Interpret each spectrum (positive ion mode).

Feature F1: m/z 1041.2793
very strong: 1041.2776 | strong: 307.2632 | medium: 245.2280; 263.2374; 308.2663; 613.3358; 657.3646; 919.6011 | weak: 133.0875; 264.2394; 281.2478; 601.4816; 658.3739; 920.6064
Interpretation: No confident formula. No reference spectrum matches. Retention time: 709 s.

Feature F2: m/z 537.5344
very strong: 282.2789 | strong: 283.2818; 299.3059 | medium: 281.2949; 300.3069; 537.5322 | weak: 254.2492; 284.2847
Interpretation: Tentatively N-[2-(hexadecanoylamino)ethyl]hexadecanamide, CCCCCCCCCCCCCCCC(=O)NCCNC(=O)CCCCCCCCCCCCCCC or a related isomer (C34H68N2O2, [M+H]+). (p = 0.53). Retention time: 716 s.
Ranked candidates for C34H68N2O2 [M+H]+: N-[2-(hexadecanoylamino)ethyl]hexadecanamide, CCCCCCCCCCCCCCCC(=O)NCCNC(=O)CCCCCCCCCCCCCCC: 0.53 | none of these: 0.47
Fragment ions: 281.2949 C18H37N2+ | 282.2789 C18H36NO+ | 299.3059 C18H39N2O+ | 537.5322 C34H69N2O2+ precursor

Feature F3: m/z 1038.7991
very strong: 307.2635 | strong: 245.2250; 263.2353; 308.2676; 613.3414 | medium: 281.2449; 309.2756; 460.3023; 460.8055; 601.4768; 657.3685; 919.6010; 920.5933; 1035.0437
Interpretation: No confident formula. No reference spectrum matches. Retention time: 683 s.

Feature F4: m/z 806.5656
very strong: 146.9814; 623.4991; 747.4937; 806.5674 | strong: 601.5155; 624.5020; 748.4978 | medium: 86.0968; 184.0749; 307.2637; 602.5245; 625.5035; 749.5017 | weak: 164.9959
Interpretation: Ion formula probably C44H82NNaO8P+. (p = 0.74). Retention time: 787 s.
Fragment ions: 86.0968 C5H12N+ | 146.9814 C2H5NaO4P+ | 307.2637 C20H35O2+ | 601.5155 C37H70NaO4+ | 747.4937 C41H73NaO8P+ (C3H9N lost) | 806.5674 C44H82NNaO8P+ precursor

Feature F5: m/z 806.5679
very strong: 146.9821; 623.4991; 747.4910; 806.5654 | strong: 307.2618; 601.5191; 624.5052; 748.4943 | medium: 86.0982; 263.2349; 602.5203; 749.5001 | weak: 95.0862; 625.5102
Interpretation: Ion formula probably C44H82NNaO8P+. Retention time: 785 s.

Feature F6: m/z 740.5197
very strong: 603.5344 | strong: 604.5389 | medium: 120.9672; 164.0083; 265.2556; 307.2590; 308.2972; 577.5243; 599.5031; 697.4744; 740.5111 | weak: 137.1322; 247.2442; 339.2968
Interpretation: Composition C41H75NO8P+; not identified further. A better scan would help confirm this. (p = 0.94). Retention time: 701 s.
Fragment ions: 137.1322 C10H17+ | 599.5031 C39H67O4+ | 603.5344 C39H71O4+

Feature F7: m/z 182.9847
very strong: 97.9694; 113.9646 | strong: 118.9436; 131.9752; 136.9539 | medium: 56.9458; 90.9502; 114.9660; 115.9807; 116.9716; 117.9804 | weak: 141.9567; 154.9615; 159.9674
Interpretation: Reads as inorganic or metal-containing ion. (p = 0.80). Retention time: 817 s.

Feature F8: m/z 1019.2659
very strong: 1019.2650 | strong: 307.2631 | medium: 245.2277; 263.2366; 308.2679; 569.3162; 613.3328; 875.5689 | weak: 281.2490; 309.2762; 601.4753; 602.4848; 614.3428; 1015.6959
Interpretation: No confident formula. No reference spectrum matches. Retention time: 713 s.

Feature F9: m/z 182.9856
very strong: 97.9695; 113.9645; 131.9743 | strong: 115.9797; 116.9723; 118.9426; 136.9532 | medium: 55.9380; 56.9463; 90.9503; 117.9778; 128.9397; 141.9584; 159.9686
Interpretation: Reads as inorganic or metal-containing ion. (p = 0.80). Retention time: 804 s.

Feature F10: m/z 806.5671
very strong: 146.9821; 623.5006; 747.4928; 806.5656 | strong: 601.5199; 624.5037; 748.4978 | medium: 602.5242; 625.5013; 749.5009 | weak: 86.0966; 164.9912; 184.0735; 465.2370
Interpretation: Ion formula probably C44H82NNaO8P+. (p = 0.74). Retention time: 791 s.
Fragment ions: 86.0966 C5H12N+ | 146.9821 C2H5NaO4P+ | 465.2370 C23H39NaO6P+ | 747.4928 C41H73NaO8P+ (C3H9N lost) | 806.5656 C44H82NNaO8P+ precursor

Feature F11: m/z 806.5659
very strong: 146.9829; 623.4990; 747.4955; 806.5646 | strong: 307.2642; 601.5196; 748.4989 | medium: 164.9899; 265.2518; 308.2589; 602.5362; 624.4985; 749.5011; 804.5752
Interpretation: Ion formula probably C44H82NNaO8P+. (p = 0.74). Retention time: 707 s.
Fragment ions: 146.9829 C2H5NaO4P+ | 265.2518 C16H34NaO+ | 307.2642 C20H35O2+ | 308.2589 C19H34NO2+ | 747.4955 C41H73NaO8P+ (C3H9N lost) | 806.5646 C44H82NNaO8P+ precursor

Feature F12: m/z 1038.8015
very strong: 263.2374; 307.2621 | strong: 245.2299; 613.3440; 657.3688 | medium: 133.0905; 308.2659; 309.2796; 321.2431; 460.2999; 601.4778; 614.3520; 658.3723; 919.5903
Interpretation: No confident formula. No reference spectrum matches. Retention time: 714 s.

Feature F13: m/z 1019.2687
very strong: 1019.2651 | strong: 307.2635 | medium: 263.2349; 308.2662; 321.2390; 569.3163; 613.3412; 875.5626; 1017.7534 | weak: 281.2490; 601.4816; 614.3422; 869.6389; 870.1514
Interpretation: No confident formula. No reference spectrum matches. Retention time: 746 s.

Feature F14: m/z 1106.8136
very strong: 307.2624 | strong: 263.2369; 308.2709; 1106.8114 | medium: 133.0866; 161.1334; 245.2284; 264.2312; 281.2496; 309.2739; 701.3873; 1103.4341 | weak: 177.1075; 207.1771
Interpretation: By mass alone: 161.1334 C12H17+, 133.0866 C6H13O3+. No confident formula. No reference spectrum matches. Retention time: 724 s.

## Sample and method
Source given for the study: food metagenome
Mass spectrometer: maXis
Preparation in this study: Ethanol extraction of food samples; C18 reversed-phase UHPLC on a Bruker maXis Impact, positive-mode LC-MS/MS.
Extract: ethanol
Material: dog feed 52
Method: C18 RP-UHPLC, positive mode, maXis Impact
Food group: Other_meats_based_zoo
Project: GFOP - Food - Plate15 grain
